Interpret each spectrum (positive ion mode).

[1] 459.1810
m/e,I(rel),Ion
137.0598,100,C8H9O2+
107.0493,49,C7H7O+
145.0649,32,C10H9O+
121.0285,6,C7H5O2+
147.0444,5,C9H7O2+
133.0651,5,C9H9O+
117.0699,4,C9H9+
151.0393,4,
267.1019,4,
What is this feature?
Best ion formula, uncertain: C28H27O6+. Retention time: 4.4 min.

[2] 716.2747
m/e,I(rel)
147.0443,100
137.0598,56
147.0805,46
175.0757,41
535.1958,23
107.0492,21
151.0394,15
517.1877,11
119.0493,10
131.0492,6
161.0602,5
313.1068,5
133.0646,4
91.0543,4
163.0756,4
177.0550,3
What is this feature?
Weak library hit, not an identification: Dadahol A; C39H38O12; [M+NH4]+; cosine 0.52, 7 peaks. Candidate ion formulas, none certain: C30H47NNaO17+ 0.16. Fragments with one fitting formula: 107.0492 C7H7O+. Retention time: 4.4 min.

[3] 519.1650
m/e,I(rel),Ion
147.0442,100,C9H7O2+
119.0494,14,C8H7O+
137.0600,11,C8H9O2+
151.0394,9,C8H7O3+
323.0907,9,C19H15O5+
91.0541,7,C7H7+
175.0755,7,C11H11O2+
203.0701,5,C12H11O3+
What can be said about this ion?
Best ion formula, uncertain: C29H27O9+. Retention time: 4.5 min.

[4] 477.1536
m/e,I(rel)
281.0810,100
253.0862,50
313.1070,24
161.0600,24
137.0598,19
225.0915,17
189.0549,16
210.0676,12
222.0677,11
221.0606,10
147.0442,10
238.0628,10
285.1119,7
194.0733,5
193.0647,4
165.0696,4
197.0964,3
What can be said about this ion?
Candidate ion formulas, none certain: C27H25O8+ 0.30. Retention time: 4.5 min.

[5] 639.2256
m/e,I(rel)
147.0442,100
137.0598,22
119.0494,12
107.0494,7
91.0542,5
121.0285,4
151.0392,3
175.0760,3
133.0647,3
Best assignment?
Candidate ion formulas, none certain: C28H40NaO15+ 0.08. Fragments with one fitting formula: 107.0494 C7H7O+. Retention time: 4.5 min.

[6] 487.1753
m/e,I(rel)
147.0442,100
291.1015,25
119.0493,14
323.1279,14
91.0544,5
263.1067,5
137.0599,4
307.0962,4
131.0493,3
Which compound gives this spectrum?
Candidate ion formulas, none certain: C29H27O7+ 0.80; C21H31N2O9S+ 0.17. Under C29H27O7+: fragments: 323.1279 C20H19O4+, 307.0962 C19H15O4+, 291.1015 C19H15O3+, 263.1067 C18H15O2+, 147.0442 C9H7O2+, 137.0599 C8H9O2+, 119.0493 C8H7O+, 91.0544 C7H7+. Retention time: 4.5 min.

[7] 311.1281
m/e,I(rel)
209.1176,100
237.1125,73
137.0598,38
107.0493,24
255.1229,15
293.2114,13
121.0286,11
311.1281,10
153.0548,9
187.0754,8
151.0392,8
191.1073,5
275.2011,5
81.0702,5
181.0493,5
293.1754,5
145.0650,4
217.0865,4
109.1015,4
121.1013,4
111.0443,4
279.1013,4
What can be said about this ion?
Best ion formula, uncertain: C19H19O4+. Retention time: 4.5 min.

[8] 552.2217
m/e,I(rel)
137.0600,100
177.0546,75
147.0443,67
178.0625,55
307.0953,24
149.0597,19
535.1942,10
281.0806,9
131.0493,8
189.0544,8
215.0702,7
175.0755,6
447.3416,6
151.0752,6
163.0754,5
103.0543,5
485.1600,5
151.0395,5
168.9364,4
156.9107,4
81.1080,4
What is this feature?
Candidate ion formulas, none certain: C22H38N3O11S+ 0.20; C28H35NNaO9+ 0.11. Neutral losses: NH3 to 535.1942. Fragments with one fitting formula: 103.0543 C8H7+. Retention time: 4.5 min.

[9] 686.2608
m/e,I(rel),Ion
147.0442,100,C9H7O2+
291.1016,26,C19H15O3+
323.1280,25,C20H19O4+
137.0599,9,C8H9O2+
119.0493,8,C8H7O+
263.1070,4,C18H15O2+
What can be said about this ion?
Likely formula C38H36O11 ([M+NH4]+, ion C38H40NO11+). Retention time: 4.6 min.

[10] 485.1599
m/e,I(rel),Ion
321.1125,100,C20H17O4+
289.0860,71,C19H13O3+
261.0912,37,C18H13O2+
306.0890,18,C19H14O4+•
290.0941,14,C19H14O3+•
274.0626,14,C18H10O3+•
147.0443,10,C9H7O2+
246.0678,8,
278.0934,7,
257.0605,5,
275.0709,5,C18H11O3+
229.0648,4,C17H9O+
258.0673,4,
293.1166,3,
Identity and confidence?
Likely formula C29H24O7 ([M+H]+, ion C29H25O7+). Retention time: 4.6 min.
Chance of each structure for C29H26O8 [M+H-H2O]+: COc1cc(C2Oc3c(OC)cc(C=CC=O)cc3C2COC(=O)C=Cc2ccc(O)cc2)ccc1O, p=0.16 | something else, p=0.84

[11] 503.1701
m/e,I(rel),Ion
307.0964,100,C19H15O4+
289.0859,30,C19H13O3+
321.1123,30,C20H17O4+
339.1233,24,C20H19O5+
161.0600,21,C10H9O2+
137.0599,20,C8H9O2+
147.0442,20,C9H7O2+
261.0914,18,C18H13O2+
247.0758,12,C17H11O2+
215.0705,12,C13H11O3+
279.1016,12,C18H15O3+
274.0623,10,C18H10O3+•
275.0707,9,C18H11O3+
257.0596,8,
219.0811,8,C16H11O+
264.0784,8,
306.0893,7,
290.0942,5,
295.0959,4,C18H15O4+
248.0833,4,
246.0677,4,
131.0490,4,
Identity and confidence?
Likely formula C29H26O8 ([M+H]+, ion C29H27O8+). Retention time: 4.6 min.
Chance of each structure for C29H26O8 [M+H]+: COc1cc(C2Oc3c(OC)cc(C=CC=O)cc3C2COC(=O)C=Cc2ccc(O)cc2)ccc1O, p=0.47 | something else, p=0.53

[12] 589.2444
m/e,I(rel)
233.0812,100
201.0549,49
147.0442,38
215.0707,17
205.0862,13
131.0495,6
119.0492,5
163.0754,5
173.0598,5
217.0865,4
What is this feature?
Candidate ion formulas, none certain: C34H37O9+ 0.59. Top candidate: [M+H]+ of C34H36O9. Under C34H37O9+: main product ions: 233.0812 C13H13O4+, 217.0865 C13H13O3+, 215.0707 C13H11O3+, 205.0862 C12H13O3+, 201.0549 C12H9O3+, 173.0598 C11H9O2+, 163.0754 C10H11O2+, 147.0442 C9H7O2+, 131.0495 C9H7O+, 119.0492 C8H7O+. Retention time: 4.6 min.

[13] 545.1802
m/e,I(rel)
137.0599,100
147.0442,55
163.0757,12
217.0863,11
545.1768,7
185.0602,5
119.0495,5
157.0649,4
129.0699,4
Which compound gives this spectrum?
Candidate ion formulas, none certain: C31H29O9+ 0.46; C23H33N2O11S+ 0.08. Retention time: 4.6 min.

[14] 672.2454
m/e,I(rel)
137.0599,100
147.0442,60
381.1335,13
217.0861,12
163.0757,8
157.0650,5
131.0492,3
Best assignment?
Candidate ion formulas, none certain: C37H38NO11+ 0.44. Retention time: 4.6 min.

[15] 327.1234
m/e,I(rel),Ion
131.0493,100,C9H7O+
98.9843,76,
179.0706,71,C10H11O3+
147.0442,52,C9H7O2+
119.0493,17,C8H7O+
103.0544,16,C8H7+
174.9925,12,
137.0598,6,C8H9O2+
267.1378,5,
Identity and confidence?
Best ion formula, uncertain: C19H19O5+. Retention time: 4.6 min.
Chance of each structure for C19H18O5 [M+H]+: coniferyl p-coumarate, COc1cc(C=CCOC(=O)C=Cc2ccc(O)cc2)ccc1O, p=0.13 | COc1cc(CC(=O)COC(=O)C=Cc2ccccc2)ccc1O, p=0.05 | something else, p=0.82

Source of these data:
Organism: Cucumis melo
Acquired on: Q Exactive
Treatment: Bacillus FZB42
Material: root
Title: bacterized plants
Keywords: Bacterized plants
